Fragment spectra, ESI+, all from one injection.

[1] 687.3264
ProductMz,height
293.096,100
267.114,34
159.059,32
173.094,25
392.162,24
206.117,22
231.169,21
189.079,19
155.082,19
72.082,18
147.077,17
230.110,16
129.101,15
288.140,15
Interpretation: No confident match or formula. tR 3.4 min.

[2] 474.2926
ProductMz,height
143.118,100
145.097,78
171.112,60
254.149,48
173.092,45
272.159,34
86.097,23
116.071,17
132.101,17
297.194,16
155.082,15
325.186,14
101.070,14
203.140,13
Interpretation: Likely formula C21H39N5O7 ([M+H]+, ion C21H40N5O7+). tR 3.3 min.
Peak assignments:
86.097 C5H12N+
101.070 C4H9N2O+
116.071 C5H10NO2+
132.101 C6H14NO2+
143.118 C7H15N2O+
145.097 C6H13N2O2+
155.082 C7H11N2O2+
171.112 C8H15N2O2+
173.092 C7H13N2O3+
254.149 C12H20N3O3+
297.194 C16H27NO4+•
325.186 C15H25N4O4+

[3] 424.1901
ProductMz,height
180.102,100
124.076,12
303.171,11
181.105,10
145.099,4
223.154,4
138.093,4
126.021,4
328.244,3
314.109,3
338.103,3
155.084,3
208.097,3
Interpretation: Low-mass fragments fit 124.076 C7H10NO+. Tentative formulas, best first: C20H30N3O5S+ (75% of fragment height). tR 3.7 min.

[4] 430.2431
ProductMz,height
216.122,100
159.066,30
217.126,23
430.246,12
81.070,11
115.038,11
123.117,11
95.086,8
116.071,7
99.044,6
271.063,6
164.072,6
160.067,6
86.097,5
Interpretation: Likely COC(=O)CCC(=O)OCCN1C(C)(C)CC(OC(=O)CCC(=O)OC)CC1(C)C (C21H35NO8, [M+H]+). tR 3.5 min.
Peak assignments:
81.070 C6H9+
86.097 C5H12N+
95.086 C7H11+
99.044 C5H7O2+
115.038 C5H7O3+
116.071 C5H10NO2+
123.117 C9H15+
159.066 C7H11O4+
216.122 C10H18NO4+
430.246 precursor
Ranked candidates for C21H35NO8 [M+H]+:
COC(=O)CCC(=O)OCCN1C(C)(C)CC(OC(=O)CCC(=O)OC)CC1(C)C (75%)
not listed (25%)

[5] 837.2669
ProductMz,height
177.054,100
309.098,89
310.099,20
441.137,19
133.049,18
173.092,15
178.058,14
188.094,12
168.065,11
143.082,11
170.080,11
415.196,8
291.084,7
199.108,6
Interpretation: Best ion formula, uncertain: C35H49O23+. tR 3.0 min.

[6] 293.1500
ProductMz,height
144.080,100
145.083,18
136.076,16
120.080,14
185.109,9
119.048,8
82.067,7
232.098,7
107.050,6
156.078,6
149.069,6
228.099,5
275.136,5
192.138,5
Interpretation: Tentative formulas, best first: C15H21N2O4+ (36% of fragment height). If right, neutral C15H20N2O4, [M+H]+. Under C15H21N2O4+: main product ions: 192.138 C12H18NO+, 144.080 C10H10N+, 136.076 C8H10NO+, 120.080 C8H10N+, 107.050 C7H7O+. tR 2.2 min.

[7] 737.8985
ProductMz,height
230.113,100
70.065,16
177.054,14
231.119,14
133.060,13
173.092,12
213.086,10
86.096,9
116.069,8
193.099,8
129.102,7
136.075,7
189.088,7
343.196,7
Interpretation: Low-mass fragments fit 173.092 C7H13N2O3+, 136.075 C8H10NO+, 129.102 C6H13N2O+, 86.096 C5H12N+, 70.065 C4H8N+. Often a marker: 70.065 (proline immonium); isomers are possible. tR 3.6 min.

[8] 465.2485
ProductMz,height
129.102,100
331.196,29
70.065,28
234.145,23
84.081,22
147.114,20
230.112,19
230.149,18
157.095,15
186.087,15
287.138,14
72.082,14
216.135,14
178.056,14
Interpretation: Low-mass fragments fit 129.102 C6H13N2O+, 84.081 C5H10N+, 70.065 C4H8N+. Often a marker: 84.081 (lysine or pipecolate immonium), 70.065 (proline immonium); isomers are possible. tR 2.7 min.

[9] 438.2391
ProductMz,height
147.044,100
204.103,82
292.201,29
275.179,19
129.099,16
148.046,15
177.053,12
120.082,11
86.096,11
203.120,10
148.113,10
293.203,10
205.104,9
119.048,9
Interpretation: [M+H]+ of C25H31N3O4; a weak lead is Dicoumaroyl Spermidine, O=C(C=Cc1ccc(O)cc1)NCCCCNCCCNC(=O)C=Cc1ccc(O)cc1 or something close to it. This scan alone may not settle the call. tR 3.4 min.
Peak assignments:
86.096 C5H12N+
119.048 C8H7O+
147.044 C9H7O2+
177.053 C8H7N3O2+•
275.179 C21H23+
292.201 C16H26N3O2+
Ranked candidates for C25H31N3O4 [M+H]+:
Dicoumaroyl Spermidine, O=C(C=Cc1ccc(O)cc1)NCCCCNCCCNC(=O)C=Cc1ccc(O)cc1 (43%)
O=C1CC(c2ccc(O)cc2)NCCCN(C(=O)C=Cc2ccc(O)cc2)CCCCN1 (7%)
O=C1CC(c2ccc(O)cc2)NCCCCN(C(=O)C=Cc2ccc(O)cc2)CCCN1 (in silico) (3%)
not listed (47%)

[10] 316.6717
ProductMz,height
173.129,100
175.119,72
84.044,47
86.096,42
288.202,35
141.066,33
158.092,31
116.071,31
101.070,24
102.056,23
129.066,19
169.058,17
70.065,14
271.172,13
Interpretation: Low-mass fragments fit 116.071 C5H10NO2+, 86.096 C5H12N+, 70.065 C4H8N+. Often a marker: 86.096 (leucine or isoleucine immonium); isomers are possible. tR 0.5 min.

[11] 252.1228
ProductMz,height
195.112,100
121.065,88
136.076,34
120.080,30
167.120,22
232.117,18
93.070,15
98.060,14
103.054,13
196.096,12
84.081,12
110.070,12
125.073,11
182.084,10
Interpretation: Likely formula C13H17NO4 ([M+H]+, ion C13H18NO4+). tR 0.4 min.
Peak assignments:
84.081 C5H10N+
93.070 C7H9+
98.060 C5H8NO+
103.054 C8H7+
120.080 C8H10N+
121.065 C8H9O+
136.076 C8H10NO+
196.096 C10H14NO3+ (C3H4O lost)

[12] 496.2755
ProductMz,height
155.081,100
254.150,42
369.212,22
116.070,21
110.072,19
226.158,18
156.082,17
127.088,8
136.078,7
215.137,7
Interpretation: Low-mass fragments fit 155.081 C7H11N2O2+, 116.070 C5H10NO2+. tR 2.4 min.

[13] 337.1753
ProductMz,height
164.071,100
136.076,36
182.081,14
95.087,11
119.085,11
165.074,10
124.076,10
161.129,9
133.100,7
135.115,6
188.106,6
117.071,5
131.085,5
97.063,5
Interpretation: Low-mass fragments fit 161.129 C7H17N2O2+, 136.076 C8H10NO+, 131.085 C10H11+, 124.076 C7H10NO+, 119.085 C9H11+. Often a marker: 136.076 (tyrosine immonium); isomers are possible. tR 3.7 min.

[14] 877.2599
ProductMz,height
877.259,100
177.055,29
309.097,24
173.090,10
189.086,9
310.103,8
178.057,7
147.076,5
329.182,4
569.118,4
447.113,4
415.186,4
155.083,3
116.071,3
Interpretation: Low-mass fragments fit 116.071 C5H10NO2+. tR 3.1 min.

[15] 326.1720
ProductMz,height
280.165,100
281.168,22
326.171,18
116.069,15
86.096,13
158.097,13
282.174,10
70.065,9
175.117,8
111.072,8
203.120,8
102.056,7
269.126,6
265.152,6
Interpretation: Best ion formula, uncertain: C15H24N3O5+. This scan alone may not settle the call. tR 2.5 min.
Peak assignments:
70.065 C4H8N+
86.096 C5H12N+
102.056 C4H8NO2+
280.165 C14H22N3O3+ (CH2O2 lost)
326.171 precursor
Ranked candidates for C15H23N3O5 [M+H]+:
O=C(O)CCCCCCCC(=O)NC(Cc1cnc[nH]1)C(=O)O (in silico) (11%)
not listed (89%)

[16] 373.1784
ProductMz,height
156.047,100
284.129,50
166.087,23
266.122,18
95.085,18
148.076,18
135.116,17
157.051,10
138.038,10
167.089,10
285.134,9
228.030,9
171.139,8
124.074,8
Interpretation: Low-mass fragments fit 135.116 C10H15+, 95.085 C7H11+. tR 3.6 min.

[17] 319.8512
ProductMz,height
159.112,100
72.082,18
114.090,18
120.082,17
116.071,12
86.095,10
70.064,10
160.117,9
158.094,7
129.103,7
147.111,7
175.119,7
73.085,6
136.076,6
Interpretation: Low-mass fragments fit 116.071 C5H10NO2+. tR 2.7 min.

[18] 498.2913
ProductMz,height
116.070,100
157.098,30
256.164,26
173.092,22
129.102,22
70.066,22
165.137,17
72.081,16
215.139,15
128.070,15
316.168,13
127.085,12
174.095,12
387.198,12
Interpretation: Best ion formula, uncertain: C23H40N5O7+. This ion alone may not settle the call. tR 2.8 min.
Peak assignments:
70.066 C4H8N+
72.081 C4H10N+
116.070 C5H10NO2+
128.070 C6H10NO2+
129.102 C6H13N2O+
157.098 C7H13N2O2+
173.092 C7H13N2O3+
215.139 C10H19N2O3+
256.164 C12H22N3O3+

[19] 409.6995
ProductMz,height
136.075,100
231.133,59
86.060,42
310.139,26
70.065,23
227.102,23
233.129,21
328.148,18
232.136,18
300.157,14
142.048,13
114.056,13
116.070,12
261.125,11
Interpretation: Low-mass fragments fit 116.070 C5H10NO2+, 86.060 C4H8NO+, 70.065 C4H8N+. Often a marker: 70.065 (proline immonium); isomers are possible. tR 2.6 min.

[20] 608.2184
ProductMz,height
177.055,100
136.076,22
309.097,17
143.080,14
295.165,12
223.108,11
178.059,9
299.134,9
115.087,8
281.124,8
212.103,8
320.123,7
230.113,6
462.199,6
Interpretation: Best ion formula, uncertain: C25H38NO16+. This ion alone may not settle the call. tR 3.1 min.
Peak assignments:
177.055 C10H9O3+
281.124 C11H21O8+
299.134 C11H23O9+
309.097 C15H17O7+

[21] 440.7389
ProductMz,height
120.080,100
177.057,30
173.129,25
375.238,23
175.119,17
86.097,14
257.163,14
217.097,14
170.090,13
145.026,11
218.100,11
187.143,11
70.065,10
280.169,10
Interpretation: Low-mass fragments fit 120.080 C8H10N+, 70.065 C4H8N+. Often a marker: 120.080 (phenylalanine immonium); isomers are possible. tR 3.5 min.

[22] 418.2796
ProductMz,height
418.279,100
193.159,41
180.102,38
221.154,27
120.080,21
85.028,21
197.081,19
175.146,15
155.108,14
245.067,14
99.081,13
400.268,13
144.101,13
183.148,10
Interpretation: Best ion formula, uncertain: C21H40NO7+. tR 3.7 min.
Peak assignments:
85.028 C4H5O2+
120.080 C8H10N+
144.101 C7H14NO2+
180.102 C10H14NO2+
193.159 C13H21O+
197.081 C10H13O4+
221.154 C14H21O2+
400.268 C21H38NO6+ (H2O lost)
418.279 precursor

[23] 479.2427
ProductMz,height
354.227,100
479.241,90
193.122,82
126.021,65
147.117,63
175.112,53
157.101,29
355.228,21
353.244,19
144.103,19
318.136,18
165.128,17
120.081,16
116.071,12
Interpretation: Low-mass fragments fit 165.128 C11H17O+, 157.101 C12H13+, 147.117 C11H15+, 120.081 C8H10N+, 116.071 C5H10NO2+. Often a marker: 120.081 (phenylalanine immonium); isomers are possible. tR 3.6 min.

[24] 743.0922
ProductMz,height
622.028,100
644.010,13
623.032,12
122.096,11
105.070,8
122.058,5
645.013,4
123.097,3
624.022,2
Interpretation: Low-mass fragments fit 122.096 C8H12N+, 105.070 C8H9+. tR 0.8 min.

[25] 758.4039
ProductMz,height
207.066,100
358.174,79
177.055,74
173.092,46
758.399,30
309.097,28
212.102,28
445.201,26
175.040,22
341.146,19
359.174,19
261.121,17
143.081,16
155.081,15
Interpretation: Low-mass fragments fit 173.092 C7H13N2O3+, 143.081 C6H11N2O2+. tR 3.1 min.

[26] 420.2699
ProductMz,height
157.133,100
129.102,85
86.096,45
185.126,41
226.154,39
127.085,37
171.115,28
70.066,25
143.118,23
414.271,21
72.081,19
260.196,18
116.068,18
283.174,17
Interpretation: Low-mass fragments fit 157.133 C8H17N2O+, 143.118 C7H15N2O+, 129.102 C6H13N2O+, 86.096 C5H12N+. Often a marker: 86.096 (leucine or isoleucine immonium); isomers are possible. tR 3.3 min.

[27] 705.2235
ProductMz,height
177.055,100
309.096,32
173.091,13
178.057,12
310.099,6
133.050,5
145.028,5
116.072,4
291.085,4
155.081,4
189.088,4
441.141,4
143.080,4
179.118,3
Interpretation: Low-mass fragments fit 133.050 C6H5N4+. Tentative formulas, best first: C31H36F2N6O9P+ (96% of fragment height). If right, neutral C31H35F2N6O9P, [M+H]+. tR 3.1 min.

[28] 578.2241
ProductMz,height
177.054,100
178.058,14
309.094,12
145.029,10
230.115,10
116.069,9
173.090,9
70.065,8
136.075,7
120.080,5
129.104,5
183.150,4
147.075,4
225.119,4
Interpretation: Low-mass fragments fit 120.080 C8H10N+, 70.065 C4H8N+. tR 3.3 min.

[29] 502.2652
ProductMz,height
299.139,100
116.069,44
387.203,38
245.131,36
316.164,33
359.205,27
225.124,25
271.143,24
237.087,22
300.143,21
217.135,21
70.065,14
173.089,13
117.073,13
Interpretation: Best ion formula, uncertain: C25H36N5O6+. tR 2.8 min.
Peak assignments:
70.065 C4H8N+
225.124 C11H17N2O3+
237.087 C11H13N2O4+
271.143 C14H17N5O+•
299.139 C17H19N2O3+
316.164 C17H22N3O3+
359.205 C16H29N3O6+•
387.203 C20H27N4O4+

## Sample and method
Organism or sample type: Acinonyx jubatus
MS platform: maXis
Method: C18 positive ESI maXis
Treatment: original diet (Special Beef)
Material: feces
Health: healthy
Project: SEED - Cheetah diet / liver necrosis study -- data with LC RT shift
